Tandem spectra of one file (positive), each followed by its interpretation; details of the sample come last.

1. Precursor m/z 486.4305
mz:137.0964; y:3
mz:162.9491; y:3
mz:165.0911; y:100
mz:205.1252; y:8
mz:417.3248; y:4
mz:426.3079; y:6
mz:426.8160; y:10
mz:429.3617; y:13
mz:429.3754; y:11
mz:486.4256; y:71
Ranked ion formulas (unconfirmed): C32H56NO2+ 0.69. If right, neutral C32H55NO2, [M+H]+. RT = 7.7 min

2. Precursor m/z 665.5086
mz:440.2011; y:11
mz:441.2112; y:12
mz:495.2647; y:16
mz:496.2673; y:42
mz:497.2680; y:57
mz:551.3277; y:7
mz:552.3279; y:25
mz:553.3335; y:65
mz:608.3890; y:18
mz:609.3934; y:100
Ion formula C41H70NaO5+; adduct and structure open. Another ion of the same compound would help confirm this. RT = 7.7 min

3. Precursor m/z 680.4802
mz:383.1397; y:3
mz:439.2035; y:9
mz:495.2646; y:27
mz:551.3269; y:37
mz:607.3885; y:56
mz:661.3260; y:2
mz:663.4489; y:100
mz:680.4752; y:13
Ion formula C42H67NO4P+; adduct and structure open. Likely class: Organic phosphoric acids and derivatives. RT = 7.7 min

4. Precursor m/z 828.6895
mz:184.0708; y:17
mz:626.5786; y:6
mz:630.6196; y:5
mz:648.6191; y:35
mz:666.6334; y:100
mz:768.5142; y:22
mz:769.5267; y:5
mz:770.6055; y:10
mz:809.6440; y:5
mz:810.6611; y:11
Ion formula probably C48H94NO9+. RT = 7.8 min

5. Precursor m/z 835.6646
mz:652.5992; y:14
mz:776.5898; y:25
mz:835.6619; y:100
Lipid SM 42:2;O2 (C47H93N2O6P, [M+Na]+); chains and positions are not fixed. RT = 7.8 min

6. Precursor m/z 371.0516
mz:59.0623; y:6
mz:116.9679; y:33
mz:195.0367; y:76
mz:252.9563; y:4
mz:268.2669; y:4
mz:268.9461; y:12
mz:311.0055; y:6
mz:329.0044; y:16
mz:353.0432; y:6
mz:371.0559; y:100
Likely metal adduct ion. RT = 7.8 min

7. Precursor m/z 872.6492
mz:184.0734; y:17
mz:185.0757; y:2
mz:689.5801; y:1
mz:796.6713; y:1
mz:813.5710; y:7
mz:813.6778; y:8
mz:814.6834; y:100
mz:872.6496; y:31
Ion formula probably C50H92NNaO7P+. Much of the strong signal is not assigned to this ion. RT = 7.9 min

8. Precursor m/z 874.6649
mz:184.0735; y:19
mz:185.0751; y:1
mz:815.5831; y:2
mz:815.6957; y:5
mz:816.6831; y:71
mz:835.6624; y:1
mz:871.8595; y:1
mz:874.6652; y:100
Ion formula probably C52H93NO7P+. RT = 7.9 min

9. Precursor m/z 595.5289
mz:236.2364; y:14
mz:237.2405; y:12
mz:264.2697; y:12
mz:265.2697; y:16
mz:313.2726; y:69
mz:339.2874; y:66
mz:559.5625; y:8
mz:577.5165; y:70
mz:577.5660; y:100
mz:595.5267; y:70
Ion formula C37H71O5+; adduct and structure open. Likely class: Glycerolipids. RT = 8.1 min

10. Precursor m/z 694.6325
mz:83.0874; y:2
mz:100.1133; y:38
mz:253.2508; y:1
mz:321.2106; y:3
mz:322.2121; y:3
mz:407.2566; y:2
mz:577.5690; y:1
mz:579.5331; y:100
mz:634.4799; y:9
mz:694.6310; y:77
Ion formula probably C43H84NO5+. RT = 8.1 min

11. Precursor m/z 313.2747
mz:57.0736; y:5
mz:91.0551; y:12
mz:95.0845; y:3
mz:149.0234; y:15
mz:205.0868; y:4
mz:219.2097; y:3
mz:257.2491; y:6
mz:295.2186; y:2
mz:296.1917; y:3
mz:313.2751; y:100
Small ions: 91.0551 C7H7+. RT = 8.1 min

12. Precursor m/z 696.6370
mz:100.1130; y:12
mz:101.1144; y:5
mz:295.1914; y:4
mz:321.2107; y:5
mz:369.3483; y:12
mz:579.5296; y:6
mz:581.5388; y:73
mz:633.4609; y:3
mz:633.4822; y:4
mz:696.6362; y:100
Ranked ion formulas (unconfirmed): C45H82N3O2+ 0.44. Small ions: 100.1130 C6H14N+. RT = 8.1 min

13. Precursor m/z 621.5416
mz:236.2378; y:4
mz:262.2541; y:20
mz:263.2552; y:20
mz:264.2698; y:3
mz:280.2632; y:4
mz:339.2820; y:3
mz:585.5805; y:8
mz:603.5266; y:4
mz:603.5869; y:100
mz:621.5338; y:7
Ion formula probably C39H73O5+. Much of the strong signal is not assigned to this ion. RT = 8.2 min

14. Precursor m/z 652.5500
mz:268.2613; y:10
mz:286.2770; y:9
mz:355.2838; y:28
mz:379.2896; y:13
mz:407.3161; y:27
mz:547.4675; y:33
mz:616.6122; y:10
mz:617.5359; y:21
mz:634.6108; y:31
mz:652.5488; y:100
Ion formula C39H74NO6+; adduct and structure open. This scan alone may not settle the call. RT = 8.2 min

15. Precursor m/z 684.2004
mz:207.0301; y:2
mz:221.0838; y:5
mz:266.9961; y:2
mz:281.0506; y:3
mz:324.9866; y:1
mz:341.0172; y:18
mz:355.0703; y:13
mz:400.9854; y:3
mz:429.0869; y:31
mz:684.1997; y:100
Likely siloxane background ion. RT = 8.2 min

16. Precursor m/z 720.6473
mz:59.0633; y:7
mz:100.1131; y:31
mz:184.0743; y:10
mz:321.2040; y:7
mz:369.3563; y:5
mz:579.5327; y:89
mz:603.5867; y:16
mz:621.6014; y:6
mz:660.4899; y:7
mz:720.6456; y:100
Ion formula probably C45H86NO5+. This scan alone may not settle the call. RT = 8.2 min.
Chance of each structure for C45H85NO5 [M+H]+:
- CCCCCCCCC=CCCCCCCCC(=O)OCC(COCCN(CC)CC)OC(=O)CCCCCCCC=CCCCCCCCC: 18%
- none of these: 82%

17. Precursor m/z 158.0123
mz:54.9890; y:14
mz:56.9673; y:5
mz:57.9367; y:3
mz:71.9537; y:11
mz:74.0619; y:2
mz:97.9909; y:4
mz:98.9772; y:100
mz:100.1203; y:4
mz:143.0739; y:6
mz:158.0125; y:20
Likely inorganic or metal-containing ion. RT = 8.3 min

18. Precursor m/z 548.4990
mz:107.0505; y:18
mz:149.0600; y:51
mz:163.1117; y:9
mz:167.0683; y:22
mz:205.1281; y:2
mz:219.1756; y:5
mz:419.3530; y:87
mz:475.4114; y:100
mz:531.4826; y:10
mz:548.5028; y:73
Ion formula C35H66NO3+; adduct and structure open. Likely class: Fatty Acyls. RT = 8.3 min

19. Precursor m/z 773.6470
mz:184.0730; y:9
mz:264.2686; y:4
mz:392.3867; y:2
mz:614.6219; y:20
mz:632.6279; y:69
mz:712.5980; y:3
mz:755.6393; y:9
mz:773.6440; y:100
Precursor loses H2O to 755.6393, C2H8NO4P to 632.6279. RT = 8.4 min

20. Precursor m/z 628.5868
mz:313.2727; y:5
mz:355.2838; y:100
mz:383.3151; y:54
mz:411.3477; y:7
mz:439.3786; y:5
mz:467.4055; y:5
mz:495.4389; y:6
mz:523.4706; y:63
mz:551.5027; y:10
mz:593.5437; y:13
Ion formula C38H78NO5+; adduct and structure open. Much of the strong signal is not assigned to this ion. RT = 8.4 min

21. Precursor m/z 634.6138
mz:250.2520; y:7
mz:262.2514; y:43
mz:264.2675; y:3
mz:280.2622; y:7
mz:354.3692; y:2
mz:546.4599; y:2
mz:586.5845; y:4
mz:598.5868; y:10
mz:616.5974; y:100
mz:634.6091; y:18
Ion formula probably C41H80NO3+. This scan alone may not settle the call. RT = 8.4 min

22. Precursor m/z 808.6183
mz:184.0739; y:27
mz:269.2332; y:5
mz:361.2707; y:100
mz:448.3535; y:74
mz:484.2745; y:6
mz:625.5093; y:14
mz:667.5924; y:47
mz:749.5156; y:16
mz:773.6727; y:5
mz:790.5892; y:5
Ion formula C47H87NO7P+; adduct and structure open. Likely class: Glycerophospholipids. RT = 8.4 min

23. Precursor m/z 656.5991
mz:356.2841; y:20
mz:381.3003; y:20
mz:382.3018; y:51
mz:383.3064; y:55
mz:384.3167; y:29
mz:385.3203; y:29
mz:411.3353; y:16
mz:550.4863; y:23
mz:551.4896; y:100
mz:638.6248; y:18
Ion formula probably C41H79NNaO3+. Another ion of the same compound would help confirm this. RT = 8.5 min

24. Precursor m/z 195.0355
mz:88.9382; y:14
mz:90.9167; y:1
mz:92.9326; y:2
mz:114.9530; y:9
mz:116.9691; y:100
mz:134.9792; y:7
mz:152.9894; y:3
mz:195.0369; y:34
Likely inorganic or metal-containing ion. RT = 8.6 min

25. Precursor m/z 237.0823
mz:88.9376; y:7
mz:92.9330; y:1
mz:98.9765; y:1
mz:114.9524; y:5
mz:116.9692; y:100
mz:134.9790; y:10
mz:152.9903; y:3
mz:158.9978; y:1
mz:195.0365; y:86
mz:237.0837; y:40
Reads as calcium adduct ion (CaC8H21O3S+). RT = 8.6 min

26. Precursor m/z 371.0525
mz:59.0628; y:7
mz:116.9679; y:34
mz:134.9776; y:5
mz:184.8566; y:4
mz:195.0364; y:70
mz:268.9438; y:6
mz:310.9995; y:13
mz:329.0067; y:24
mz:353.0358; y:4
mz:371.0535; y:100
Likely metal adduct ion. RT = 8.6 min

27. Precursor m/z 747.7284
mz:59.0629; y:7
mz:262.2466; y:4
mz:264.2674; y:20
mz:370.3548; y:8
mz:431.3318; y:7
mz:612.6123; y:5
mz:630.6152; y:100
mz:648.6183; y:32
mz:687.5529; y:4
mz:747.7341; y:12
A weak lead: Cer 48:3;O2, C48H91NO3, [M+NH4]+. RT = 8.6 min

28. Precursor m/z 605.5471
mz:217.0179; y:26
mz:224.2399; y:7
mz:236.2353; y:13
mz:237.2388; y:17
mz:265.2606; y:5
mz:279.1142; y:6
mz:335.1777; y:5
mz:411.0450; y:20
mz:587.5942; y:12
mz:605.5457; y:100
No confident match or formula. RT = 8.6 min

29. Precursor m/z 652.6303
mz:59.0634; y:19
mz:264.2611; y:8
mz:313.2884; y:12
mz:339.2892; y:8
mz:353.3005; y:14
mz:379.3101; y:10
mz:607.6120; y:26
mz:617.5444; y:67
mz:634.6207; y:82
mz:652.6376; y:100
Precursor loses H2O to 634.6207, CH3NO to 607.6120. RT = 8.6 min

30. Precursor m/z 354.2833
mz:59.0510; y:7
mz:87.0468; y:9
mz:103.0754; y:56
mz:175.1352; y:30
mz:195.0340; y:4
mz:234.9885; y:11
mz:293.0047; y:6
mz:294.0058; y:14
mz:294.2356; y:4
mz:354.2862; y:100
Ion formula probably C17H40NO6+. This scan alone may not settle the call. RT = 8.6 min

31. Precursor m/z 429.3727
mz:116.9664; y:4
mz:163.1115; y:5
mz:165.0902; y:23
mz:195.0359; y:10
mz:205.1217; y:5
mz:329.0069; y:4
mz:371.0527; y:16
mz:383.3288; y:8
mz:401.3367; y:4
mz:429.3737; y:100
Ion C29H49O2+, likely [M+H]+ of C29H48O2; structure open. Likely class: Prenol lipids. RT = 8.7 min.
Chance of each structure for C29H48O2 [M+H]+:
- Cc1c(C)c2c(c(C)c1O)CCC(C)(C=CCC(C)CCCC(C)CCCC(C)C)O2: 25%
- C=C(C)C(CCC(C)CCCC(C)C)CCC1(C)CCc2c(C)c(O)c(C)c(C)c2O1: 3%
- none of these: 72%

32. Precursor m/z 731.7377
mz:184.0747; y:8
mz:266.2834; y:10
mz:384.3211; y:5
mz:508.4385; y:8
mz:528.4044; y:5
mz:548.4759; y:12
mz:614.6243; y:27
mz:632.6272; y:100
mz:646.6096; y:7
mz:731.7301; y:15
Ranked ion formulas (unconfirmed): C48H95N2O2+ 0.33. RT = 8.7 min

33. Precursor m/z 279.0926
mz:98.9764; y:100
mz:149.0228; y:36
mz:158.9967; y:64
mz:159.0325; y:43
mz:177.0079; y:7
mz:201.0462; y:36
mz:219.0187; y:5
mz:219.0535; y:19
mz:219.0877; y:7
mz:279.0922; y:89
Ion formula C18H16OP+; adduct and structure open. Much of the strong signal is not assigned to this ion. RT = 8.7 min

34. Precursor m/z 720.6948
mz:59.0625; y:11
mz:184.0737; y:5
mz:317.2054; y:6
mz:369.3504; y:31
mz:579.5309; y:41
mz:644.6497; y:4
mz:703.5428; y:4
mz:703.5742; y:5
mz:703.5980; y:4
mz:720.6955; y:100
Ranked ion formulas (unconfirmed): C45H90N3O3+ 0.30. RT = 8.8 min

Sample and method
Source: Homo sapiens
Treatment: electroconvulsive therapy
Material: blood plasma
Time: baseline before first ECT
Method: QTOF positive mode
Clinical group: treatment-resistant depression
Project: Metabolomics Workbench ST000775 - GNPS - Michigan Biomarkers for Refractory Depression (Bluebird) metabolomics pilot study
